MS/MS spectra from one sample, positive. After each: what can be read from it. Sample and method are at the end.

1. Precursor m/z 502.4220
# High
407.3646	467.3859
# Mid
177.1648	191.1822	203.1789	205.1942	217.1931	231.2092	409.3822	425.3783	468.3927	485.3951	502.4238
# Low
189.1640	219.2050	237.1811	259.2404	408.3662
Tentative composition C32H56NO3+. (p = 0.57). Elutes at 17.2 min.
Assigned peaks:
  502.4238 C32H56NO3+ precursor
  485.3951 C32H53O3+
  467.3859 C32H51O2+
  425.3783 C30H49O+
  409.3822 C30H49+
  407.3646 C30H47+
  259.2404 C19H31+
  231.2092 C17H27+
  217.1931 C16H25+
  205.1942 C15H25+
Possible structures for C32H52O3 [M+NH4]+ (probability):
  Betulin 28-acetate, C=C(C)C1CCC2(COC(C)=O)CCC3(C)C(CCC4C5(C)CCC(O)C(C)(C)C5CCC43C)C12 (15%)
  not listed (85%)

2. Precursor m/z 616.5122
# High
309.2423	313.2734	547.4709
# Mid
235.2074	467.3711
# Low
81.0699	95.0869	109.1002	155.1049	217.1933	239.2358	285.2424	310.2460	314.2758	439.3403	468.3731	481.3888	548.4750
Tentative composition C35H70NO7+. Elutes at 16.5 min.
Assigned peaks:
  313.2734 C19H37O3+
  309.2423 C19H33O3+
  285.2424 C17H33O3+
  235.2074 C16H27O+
  217.1933 C16H25+
  109.1002 C8H13+
  95.0869 C7H11+
  81.0699 C6H9+

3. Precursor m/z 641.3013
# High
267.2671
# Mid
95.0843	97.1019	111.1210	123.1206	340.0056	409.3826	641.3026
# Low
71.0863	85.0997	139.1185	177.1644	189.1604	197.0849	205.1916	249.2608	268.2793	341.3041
Low-mass fragments fit 97.1019 C7H13+, 85.0997 C6H13+, 71.0863 C5H11+. Elutes at 17.7 min.

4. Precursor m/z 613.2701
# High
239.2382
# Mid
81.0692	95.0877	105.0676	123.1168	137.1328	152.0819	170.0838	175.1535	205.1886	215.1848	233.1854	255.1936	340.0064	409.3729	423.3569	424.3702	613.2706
Low-mass fragments fit 137.1328 C10H17+. Elutes at 16.7 min.

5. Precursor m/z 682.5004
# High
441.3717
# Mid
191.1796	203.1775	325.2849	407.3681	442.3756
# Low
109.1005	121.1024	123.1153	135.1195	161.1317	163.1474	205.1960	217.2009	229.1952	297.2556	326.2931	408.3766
Ion C42H68NO6+, likely [M+NH4]+ of C42H64O6; structure open. (p = 0.79). Elutes at 17.5 min.
Assigned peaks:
  441.3717 C30H49O2+
  407.3681 C30H47+
  325.2849 C24H37+
  229.1952 C17H25+
  109.1005 C8H13+

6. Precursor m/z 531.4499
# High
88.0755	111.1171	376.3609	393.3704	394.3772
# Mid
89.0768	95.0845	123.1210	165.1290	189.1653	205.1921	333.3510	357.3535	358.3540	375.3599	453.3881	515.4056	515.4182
Candidate ion formulas, none certain: C33H59N2O3+, score 0.28. Low-mass fragments fit 165.1290 C11H17O+, 111.1171 C8H15+, 88.0755 C4H10NO+. Elutes at 16.5 min.

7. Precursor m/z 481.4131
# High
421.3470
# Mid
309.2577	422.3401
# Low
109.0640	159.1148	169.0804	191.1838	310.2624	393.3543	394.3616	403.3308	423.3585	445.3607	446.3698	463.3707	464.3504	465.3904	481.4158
Tentative composition C32H53N2O+. Another ion of the same compound would help confirm this. (p = 0.74). Elutes at 16.8 min.
Assigned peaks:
  481.4158 C32H53N2O+ precursor
  423.3585 C30H47O+
  422.3401 C29H44NO+
  421.3470 C30H45O+
  403.3308 C30H43+
  393.3543 C29H45+
  309.2577 C23H33+

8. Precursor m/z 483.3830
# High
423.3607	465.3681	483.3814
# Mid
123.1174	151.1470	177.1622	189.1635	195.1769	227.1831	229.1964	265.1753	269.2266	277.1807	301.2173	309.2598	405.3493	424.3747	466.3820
Ion C32H51O3+, likely [M+H]+ of C32H50O3; structure open. (p = 0.71). Elutes at 16.9 min.
Assigned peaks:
  483.3814 C32H51O3+ precursor
  465.3681 C32H49O2+
  423.3607 C30H47O+
  405.3493 C30H45+
  309.2598 C23H33+
  301.2173 C20H29O2+
  277.1807 C17H25O3+
  269.2266 C20H29+
  229.1964 C17H25+
  151.1470 C11H19+

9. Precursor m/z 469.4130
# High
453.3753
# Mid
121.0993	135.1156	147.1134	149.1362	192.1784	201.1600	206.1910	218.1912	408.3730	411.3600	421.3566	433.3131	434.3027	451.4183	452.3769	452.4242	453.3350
The ion is C31H53N2O+. Another ion of the same compound would help confirm this. Elutes at 16.9 min.

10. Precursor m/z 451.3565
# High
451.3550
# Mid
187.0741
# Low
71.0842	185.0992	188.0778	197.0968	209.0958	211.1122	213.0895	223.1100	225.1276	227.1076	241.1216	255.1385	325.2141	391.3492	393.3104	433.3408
Tentative composition C29H48NaO2+. Another ion of the same compound would help confirm this. Elutes at 16.5 min.

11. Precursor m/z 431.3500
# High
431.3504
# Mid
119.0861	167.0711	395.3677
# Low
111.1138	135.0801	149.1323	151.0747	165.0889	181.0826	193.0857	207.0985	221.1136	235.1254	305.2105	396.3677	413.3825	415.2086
Ion C28H47O3+, likely [M+H]+ of C28H46O3; structure open. A better scan would help confirm this. (p = 0.70). Elutes at 16.8 min.
Assigned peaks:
  431.3504 C28H47O3+ precursor
  305.2105 C19H29O3+
  193.0857 C11H13O3+
  167.0711 C9H11O3+
  165.0889 C10H13O2+
  151.0747 C9H11O2+
  135.0801 C9H11O+
  119.0861 C9H11+
Possible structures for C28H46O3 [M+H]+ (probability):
  CC(=CCC1=C(O)C(C)=C(C)C(=O)C1=O)CCCC(C)CCCC(C)CCCC(C)C (23%)
  CC1=C(C)C2=C(CCC(C)(CCCC(C)CCCC(C)CCCC(C)C)O2)C(=O)C1=O (17%)
  2-hexadecyl-2,7,8-trimethyl-3,4-dihydrochromene-5,6-dione, CCCCCCCCCCCCCCCCC1(C)CCC2=C(O1)C(C)=C(C)C(=O)C2=O (3%)
  not listed (57%)

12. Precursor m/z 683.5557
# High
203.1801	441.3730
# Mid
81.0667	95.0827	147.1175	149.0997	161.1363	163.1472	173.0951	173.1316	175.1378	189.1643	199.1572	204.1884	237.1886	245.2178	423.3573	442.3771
Tentative composition C39H75N2O7+. Another ion of the same compound would help confirm this. (p = 0.73). Elutes at 16.8 min.
Assigned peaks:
  441.3730 C25H49N2O4+
  423.3573 C25H47N2O3+
  173.1316 C13H17+
  173.0951 C12H13O+
  147.1175 C11H15+

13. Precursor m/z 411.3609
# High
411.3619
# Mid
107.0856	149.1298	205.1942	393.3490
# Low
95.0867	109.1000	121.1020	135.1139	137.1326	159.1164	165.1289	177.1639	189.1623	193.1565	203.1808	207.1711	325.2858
Ion C29H47O+, likely [M+H]+ of C29H46O; structure open. (p = 0.83). Elutes at 17.5 min.
Assigned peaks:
  411.3619 C29H47O+ precursor
  393.3490 C29H45+
  325.2858 C24H37+
  205.1942 C15H25+
  193.1565 C13H21O+
  165.1289 C11H17O+
  159.1164 C12H15+
  137.1326 C10H17+
  109.1000 C8H13+
  107.0856 C8H11+
  95.0867 C7H11+
Possible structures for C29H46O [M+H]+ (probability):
  CC1CCC2(C)CCC3(C)C(=CCC4C5(C)CCC(=O)C(C)C5CCC43C)C2C1C (19%)
  CC1(C)CCC2(C)CCC3(C)C4=CCC5C(C)(C)C(=O)CCC5(C)C4CCC3C2C1 (6%)
  CC1C(=O)CCC2C3=CCC4(C)C5CC(C)(C)CCC5(C)CCC4(C)C3CCC12C (5%)
  not listed (70%)

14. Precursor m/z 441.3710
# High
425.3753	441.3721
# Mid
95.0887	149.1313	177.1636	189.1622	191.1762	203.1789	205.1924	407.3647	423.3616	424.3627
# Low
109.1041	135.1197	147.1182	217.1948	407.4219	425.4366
The ion is C30H49O2+. Elutes at 17.7 min.

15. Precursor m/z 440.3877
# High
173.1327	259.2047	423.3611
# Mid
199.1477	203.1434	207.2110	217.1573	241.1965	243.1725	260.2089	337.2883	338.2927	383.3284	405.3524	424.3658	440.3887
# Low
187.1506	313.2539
Tentative composition C30H50NO+. (p = 0.50). Elutes at 16.6 min.
Assigned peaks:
  440.3887 C30H50NO+ precursor
  423.3611 C30H47O+
  405.3524 C30H45+
  383.3284 C27H43O+
  337.2883 C25H37+
  313.2539 C22H33O+
  259.2047 C18H27O+
  243.1725 C17H23O+
  241.1965 C18H25+
  217.1573 C15H21O+
  207.2110 C15H27+
  203.1434 C14H19O+
  199.1477 C15H19+
  173.1327 C13H17+

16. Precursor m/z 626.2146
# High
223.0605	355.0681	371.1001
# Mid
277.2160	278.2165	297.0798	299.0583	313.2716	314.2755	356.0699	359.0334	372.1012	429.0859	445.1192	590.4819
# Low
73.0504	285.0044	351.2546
Reads as siloxane background ion. (p = 0.95). Elutes at 17.4 min.

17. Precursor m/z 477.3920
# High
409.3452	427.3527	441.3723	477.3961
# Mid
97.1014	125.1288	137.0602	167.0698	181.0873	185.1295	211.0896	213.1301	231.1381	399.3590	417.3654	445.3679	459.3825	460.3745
Ion C30H53O4+, likely [M+H]+ of C30H52O4; structure open. Class: Prenol lipids. (p = 0.87). Elutes at 16.8 min.
Assigned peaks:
  477.3961 C30H53O4+ precursor
  459.3825 C30H51O3+
  445.3679 C29H49O3+
  441.3723 C30H49O2+
  427.3527 C29H47O2+
  409.3452 C29H45O+
  399.3590 C28H47O+
  231.1381 C15H19O2+
  181.0873 C10H13O3+
  167.0698 C9H11O3+
  137.0602 C8H9O2+
  97.1014 C7H13+

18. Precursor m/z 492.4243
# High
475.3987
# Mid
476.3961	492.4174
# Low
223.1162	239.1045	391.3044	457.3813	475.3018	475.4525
Candidate ion formulas, none certain: C27H58NO6+, score 0.88. Assuming C27H58NO6+: main product ions: 476.3961 C26H54NO6+, 475.3987 C27H55O6+, 223.1162 C9H19O6+. Neutral losses: NH3 to 475.3987. Elutes at 17.7 min.

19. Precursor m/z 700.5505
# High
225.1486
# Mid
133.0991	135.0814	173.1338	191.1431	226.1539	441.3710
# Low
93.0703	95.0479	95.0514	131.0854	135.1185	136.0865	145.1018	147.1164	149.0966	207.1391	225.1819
Tentative composition C43H74NO6+. (p = 0.64). Elutes at 17.1 min.
Assigned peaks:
  441.3710 C30H49O2+
  225.1819 C14H25O2+
  225.1486 C13H21O3+
  207.1391 C13H19O2+
  191.1431 C13H19O+
  173.1338 C13H17+
  149.0966 C10H13O+
  135.0814 C9H11O+
  133.0991 C10H13+
  131.0854 C10H11+
  93.0703 C7H9+

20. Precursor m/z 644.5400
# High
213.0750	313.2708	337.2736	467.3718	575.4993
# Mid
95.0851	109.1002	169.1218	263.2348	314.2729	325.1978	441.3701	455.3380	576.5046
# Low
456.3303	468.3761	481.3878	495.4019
Tentative composition C37H74NO7+. Elutes at 17.4 min.
Assigned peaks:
  337.2736 C21H37O3+
  313.2708 C19H37O3+
  263.2348 C18H31O+
  213.0750 C10H13O5+
  169.1218 C10H17O2+
  109.1002 C8H13+
  95.0851 C7H11+

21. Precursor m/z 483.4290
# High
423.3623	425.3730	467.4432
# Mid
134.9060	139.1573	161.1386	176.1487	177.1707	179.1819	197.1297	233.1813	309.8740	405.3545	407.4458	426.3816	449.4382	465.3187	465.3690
Tentative composition C32H55N2O+. A better scan would help confirm this. Some main peaks are unassigned, so the spectrum may be mixed. Elutes at 17.6 min.

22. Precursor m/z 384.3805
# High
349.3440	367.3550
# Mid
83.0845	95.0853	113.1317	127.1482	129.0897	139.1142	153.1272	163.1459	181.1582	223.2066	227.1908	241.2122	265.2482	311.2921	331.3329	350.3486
Tentative composition C24H50NO2+. (p = 0.66). Elutes at 17.3 min.
Assigned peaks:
  367.3550 C24H47O2+
  349.3440 C24H45O+
  331.3329 C24H43+
  311.2921 C20H39O2+
  181.1582 C12H21O+
  153.1272 C10H17O+
  129.0897 C7H13O2+
  127.1482 C9H19+
  113.1317 C8H17+
  95.0853 C7H11+
  83.0845 C6H11+

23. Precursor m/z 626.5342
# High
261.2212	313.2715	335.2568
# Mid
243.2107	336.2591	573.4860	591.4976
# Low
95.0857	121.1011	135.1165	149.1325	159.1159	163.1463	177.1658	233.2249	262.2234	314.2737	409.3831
Tentative composition C37H72NO6+. Elutes at 17.1 min.
Assigned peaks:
  591.4976 C37H67O5+
  573.4860 C37H65O4+
  335.2568 C21H35O3+
  313.2715 C19H37O3+
  261.2212 C18H29O+
  243.2107 C18H27+
  233.2249 C17H29+
  159.1159 C12H15+
  95.0857 C7H11+

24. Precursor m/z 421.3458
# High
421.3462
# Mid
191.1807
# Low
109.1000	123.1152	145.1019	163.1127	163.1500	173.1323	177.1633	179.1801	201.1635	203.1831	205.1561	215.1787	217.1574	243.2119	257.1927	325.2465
Tentative composition C30H45O+. (p = 0.68). Elutes at 16.5 min.
Assigned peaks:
  421.3462 C30H45O+ precursor
  243.2119 C18H27+
  217.1574 C15H21O+
  215.1787 C16H23+
  205.1561 C14H21O+
  201.1635 C15H21+
  179.1801 C13H23+
  173.1323 C13H17+
  163.1127 C11H15O+
  145.1019 C11H13+
  109.1000 C8H13+

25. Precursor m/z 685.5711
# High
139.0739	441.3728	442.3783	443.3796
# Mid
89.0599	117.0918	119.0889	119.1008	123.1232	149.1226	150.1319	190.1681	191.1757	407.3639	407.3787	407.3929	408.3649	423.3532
Tentative composition C39H77N2O7+. Another ion of the same compound would help confirm this. (p = 0.54). Elutes at 17.4 min.
Assigned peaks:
  443.3796 C25H51N2O4+
  441.3728 C25H49N2O4+
  423.3532 C25H47N2O3+
  407.3639 C25H47N2O2+
  139.0739 C8H11O2+
  117.0918 C6H13O2+

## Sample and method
Organism or sample type: Euphorbia fiherenensis
Acquired on: Maxis II q-TOF
Study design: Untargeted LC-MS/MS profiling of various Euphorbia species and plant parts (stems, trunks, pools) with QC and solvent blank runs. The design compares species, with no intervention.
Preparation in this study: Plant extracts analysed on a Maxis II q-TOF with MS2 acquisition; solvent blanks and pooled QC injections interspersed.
Study: Various plant parts
